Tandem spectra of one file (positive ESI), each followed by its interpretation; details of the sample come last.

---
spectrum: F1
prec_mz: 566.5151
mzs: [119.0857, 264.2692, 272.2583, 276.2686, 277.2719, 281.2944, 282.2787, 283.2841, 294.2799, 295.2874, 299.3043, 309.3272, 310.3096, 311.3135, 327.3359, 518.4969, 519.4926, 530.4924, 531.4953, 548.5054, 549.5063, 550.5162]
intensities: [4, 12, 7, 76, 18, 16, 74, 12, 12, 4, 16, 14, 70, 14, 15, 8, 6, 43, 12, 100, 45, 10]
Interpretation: Ion formula C35H68NO4+; adduct and structure open. Retention time: 12.8 min.

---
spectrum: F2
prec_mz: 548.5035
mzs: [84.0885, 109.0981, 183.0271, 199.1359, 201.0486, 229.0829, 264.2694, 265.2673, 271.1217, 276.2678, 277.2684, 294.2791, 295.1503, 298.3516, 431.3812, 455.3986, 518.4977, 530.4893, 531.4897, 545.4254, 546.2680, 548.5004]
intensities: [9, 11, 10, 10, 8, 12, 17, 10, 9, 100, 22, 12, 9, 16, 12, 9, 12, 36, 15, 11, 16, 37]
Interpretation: Probably Cer 35:3;O2, C35H65NO3, as [M+H]+. Retention time: 12.8 min.

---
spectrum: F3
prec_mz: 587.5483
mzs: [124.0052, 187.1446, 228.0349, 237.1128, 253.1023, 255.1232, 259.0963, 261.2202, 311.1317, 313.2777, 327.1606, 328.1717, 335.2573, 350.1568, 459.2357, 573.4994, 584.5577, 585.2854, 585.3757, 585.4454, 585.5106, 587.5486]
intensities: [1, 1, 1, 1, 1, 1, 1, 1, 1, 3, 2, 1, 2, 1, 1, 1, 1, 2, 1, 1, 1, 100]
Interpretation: Tentative composition C36H72N2NaO2+. Another ion of the same compound would help confirm this. Retention time: 12.8 min.

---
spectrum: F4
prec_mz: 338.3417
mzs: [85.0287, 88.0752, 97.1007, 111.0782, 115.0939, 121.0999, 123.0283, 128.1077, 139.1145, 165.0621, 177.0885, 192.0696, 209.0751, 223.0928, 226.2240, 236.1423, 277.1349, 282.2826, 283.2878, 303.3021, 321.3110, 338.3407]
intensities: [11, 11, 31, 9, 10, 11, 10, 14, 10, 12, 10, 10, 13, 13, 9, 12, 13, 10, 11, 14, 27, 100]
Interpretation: Tentative composition C22H44NO+. A better scan would help confirm this. Retention time: 12.7 min.

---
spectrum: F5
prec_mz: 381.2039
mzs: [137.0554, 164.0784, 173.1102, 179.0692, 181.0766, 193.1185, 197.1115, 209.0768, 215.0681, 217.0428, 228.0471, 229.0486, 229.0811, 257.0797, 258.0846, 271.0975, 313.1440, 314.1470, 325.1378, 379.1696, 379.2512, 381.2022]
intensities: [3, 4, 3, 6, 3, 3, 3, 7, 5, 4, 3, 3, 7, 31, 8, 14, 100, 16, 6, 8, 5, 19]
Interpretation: Tentative composition C22H30NaO4+. A better scan would help confirm this. Retention time: 12.8 min.

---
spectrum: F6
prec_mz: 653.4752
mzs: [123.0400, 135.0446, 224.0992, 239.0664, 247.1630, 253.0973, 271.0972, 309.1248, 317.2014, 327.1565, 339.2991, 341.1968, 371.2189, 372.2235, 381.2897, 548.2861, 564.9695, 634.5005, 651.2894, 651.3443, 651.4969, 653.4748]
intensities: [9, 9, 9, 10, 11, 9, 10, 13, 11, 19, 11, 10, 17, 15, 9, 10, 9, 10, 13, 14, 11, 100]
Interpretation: Tentative composition C39H66NaO6+. Another ion of the same compound would help confirm this. Retention time: 12.7 min.

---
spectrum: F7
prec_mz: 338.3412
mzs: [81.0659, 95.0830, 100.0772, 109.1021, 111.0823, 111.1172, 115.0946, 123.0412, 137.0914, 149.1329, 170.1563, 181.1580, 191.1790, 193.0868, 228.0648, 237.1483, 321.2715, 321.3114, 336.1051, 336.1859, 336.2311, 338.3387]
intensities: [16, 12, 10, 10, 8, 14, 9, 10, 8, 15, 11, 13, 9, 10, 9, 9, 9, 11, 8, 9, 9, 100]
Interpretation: Tentative composition C22H44NO+. Retention time: 12.5 min.

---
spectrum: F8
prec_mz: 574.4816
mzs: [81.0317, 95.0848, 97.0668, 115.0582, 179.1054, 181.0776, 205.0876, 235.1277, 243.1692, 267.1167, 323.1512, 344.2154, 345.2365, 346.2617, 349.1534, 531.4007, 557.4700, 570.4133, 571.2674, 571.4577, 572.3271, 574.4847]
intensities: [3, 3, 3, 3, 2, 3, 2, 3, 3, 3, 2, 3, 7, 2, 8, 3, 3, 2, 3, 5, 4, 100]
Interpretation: Low-mass fragments fit 95.0848 C7H11+. Formula: undetermined. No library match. Retention time: 12.5 min.

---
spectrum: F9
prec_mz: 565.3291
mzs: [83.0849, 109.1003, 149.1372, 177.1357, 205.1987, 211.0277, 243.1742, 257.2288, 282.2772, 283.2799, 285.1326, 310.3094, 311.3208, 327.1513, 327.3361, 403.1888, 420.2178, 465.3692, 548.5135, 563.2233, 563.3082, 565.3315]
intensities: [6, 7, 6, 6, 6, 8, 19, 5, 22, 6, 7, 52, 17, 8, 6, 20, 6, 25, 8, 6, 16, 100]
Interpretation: Low-mass fragments fit 109.1003 C8H13+, 83.0849 C6H11+. Formula: undetermined. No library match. Retention time: 12.6 min.

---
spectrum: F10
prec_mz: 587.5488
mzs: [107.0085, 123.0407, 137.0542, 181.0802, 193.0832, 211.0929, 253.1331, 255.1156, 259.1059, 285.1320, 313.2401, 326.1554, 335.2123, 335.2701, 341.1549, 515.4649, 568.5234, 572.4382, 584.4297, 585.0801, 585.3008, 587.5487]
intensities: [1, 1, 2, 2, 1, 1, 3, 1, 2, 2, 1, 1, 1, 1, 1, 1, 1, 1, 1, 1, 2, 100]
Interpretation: Tentative composition C36H72N2NaO2+. Another ion of the same compound would help confirm this. Retention time: 12.8 min.

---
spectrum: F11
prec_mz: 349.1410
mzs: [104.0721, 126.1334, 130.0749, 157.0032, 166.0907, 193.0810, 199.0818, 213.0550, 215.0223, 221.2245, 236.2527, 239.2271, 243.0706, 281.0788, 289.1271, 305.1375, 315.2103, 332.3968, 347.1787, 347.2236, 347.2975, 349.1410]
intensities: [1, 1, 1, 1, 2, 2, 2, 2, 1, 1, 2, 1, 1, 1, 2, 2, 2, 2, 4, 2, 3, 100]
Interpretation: Tentative composition C20H22NaO4+. A better scan would help confirm this. Retention time: 12.6 min.

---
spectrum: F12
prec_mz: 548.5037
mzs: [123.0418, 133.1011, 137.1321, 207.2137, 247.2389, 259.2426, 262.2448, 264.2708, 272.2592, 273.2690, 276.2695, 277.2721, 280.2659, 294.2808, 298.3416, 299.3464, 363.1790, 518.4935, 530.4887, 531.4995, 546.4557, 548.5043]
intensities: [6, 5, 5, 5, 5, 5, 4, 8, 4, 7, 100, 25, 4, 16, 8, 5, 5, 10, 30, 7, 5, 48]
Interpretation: Tentative composition C35H66NO3+. Retention time: 12.7 min.

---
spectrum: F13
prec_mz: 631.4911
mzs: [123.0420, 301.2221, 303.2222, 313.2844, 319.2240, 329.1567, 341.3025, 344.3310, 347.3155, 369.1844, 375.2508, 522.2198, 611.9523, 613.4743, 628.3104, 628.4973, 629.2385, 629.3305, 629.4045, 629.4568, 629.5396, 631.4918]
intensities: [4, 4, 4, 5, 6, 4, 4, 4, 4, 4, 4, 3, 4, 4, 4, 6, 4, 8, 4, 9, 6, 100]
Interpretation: Tentative composition C39H67O6+. A better scan would help confirm this. Retention time: 12.7 min.

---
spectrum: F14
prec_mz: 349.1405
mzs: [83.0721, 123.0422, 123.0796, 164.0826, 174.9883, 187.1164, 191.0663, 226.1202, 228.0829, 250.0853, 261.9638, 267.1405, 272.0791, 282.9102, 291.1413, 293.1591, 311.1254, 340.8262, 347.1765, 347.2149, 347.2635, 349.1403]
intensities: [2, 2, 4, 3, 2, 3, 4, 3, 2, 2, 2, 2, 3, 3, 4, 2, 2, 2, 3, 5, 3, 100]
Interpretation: Tentative composition C20H22NaO4+. A better scan would help confirm this. Retention time: 12.6 min.

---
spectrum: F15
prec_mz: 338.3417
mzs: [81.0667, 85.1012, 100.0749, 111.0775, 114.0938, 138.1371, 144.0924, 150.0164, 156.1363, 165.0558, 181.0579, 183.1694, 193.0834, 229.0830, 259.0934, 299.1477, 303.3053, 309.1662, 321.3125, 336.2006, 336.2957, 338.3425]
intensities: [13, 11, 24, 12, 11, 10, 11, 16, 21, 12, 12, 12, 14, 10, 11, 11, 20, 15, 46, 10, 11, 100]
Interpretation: Losses from the precursor: H2O + NH3 to 303.3053. Low-mass fragments fit 85.1012 C6H13+. Formula: undetermined. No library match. Retention time: 12.5 min.

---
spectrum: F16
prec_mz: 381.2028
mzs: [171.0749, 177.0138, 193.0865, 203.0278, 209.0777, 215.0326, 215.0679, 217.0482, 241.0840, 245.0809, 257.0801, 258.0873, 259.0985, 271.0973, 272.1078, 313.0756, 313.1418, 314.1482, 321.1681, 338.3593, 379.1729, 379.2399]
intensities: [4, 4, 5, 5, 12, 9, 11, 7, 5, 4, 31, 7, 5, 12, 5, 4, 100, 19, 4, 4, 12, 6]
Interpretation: Tentative composition C22H30NaO4+. A better scan would help confirm this. Retention time: 12.7 min.

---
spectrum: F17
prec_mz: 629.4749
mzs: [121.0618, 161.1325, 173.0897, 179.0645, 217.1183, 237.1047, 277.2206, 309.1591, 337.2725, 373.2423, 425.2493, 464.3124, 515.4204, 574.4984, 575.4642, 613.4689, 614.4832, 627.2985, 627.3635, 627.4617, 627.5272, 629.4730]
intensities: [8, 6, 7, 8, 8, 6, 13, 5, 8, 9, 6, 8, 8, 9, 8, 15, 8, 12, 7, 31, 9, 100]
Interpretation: Tentative composition C39H65O6+. Retention time: 12.5 min.

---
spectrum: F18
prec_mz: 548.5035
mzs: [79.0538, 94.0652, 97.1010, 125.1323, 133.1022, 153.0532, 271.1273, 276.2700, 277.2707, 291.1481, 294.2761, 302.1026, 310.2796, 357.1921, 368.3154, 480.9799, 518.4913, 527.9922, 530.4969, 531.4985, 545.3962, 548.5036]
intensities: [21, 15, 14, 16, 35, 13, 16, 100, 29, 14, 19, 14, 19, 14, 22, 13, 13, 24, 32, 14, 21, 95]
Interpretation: Ion formula C35H66NO3+; adduct and structure open. A better scan would help confirm this. Retention time: 12.8 min.

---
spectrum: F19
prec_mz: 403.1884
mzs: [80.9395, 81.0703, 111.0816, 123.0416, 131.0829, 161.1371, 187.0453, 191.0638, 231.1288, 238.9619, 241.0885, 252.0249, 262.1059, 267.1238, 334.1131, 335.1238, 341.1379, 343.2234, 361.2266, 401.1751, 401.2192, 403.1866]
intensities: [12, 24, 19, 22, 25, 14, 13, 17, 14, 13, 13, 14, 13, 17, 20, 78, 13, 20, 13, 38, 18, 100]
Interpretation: Tentative composition C24H28NaO4+. A better scan would help confirm this. Retention time: 12.7 min.

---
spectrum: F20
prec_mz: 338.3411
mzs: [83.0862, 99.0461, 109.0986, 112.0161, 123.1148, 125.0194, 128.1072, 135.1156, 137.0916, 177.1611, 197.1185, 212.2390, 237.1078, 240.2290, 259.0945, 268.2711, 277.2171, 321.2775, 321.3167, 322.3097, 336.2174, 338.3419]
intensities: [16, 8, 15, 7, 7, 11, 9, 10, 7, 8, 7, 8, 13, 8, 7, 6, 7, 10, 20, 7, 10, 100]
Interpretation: Tentative composition C22H44NO+. A better scan would help confirm this. Retention time: 12.7 min.

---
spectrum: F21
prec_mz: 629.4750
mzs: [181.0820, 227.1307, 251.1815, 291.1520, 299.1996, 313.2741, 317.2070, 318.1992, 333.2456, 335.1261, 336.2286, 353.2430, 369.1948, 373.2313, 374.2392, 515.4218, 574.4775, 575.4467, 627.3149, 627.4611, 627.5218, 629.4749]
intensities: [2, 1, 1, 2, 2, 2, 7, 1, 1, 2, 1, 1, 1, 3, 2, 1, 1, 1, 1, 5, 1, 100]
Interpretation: Tentative composition C37H66NaO6+. A better scan would help confirm this. Retention time: 12.4 min.

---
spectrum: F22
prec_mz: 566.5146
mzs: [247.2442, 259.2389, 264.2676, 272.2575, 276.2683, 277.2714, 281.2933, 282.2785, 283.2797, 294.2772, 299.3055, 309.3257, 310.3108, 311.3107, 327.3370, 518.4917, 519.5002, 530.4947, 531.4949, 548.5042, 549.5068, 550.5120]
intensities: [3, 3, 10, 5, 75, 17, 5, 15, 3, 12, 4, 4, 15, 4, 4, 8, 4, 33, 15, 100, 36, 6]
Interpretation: Ion formula C35H68NO4+; adduct and structure open. Retention time: 12.7 min.

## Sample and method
Species: Citrus sinensis
Instrument: maXis 4G
Preparation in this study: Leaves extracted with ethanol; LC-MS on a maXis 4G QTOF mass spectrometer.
Method: maXis 4G LC-MS
Material: leaf
Extract: ethanol
Study: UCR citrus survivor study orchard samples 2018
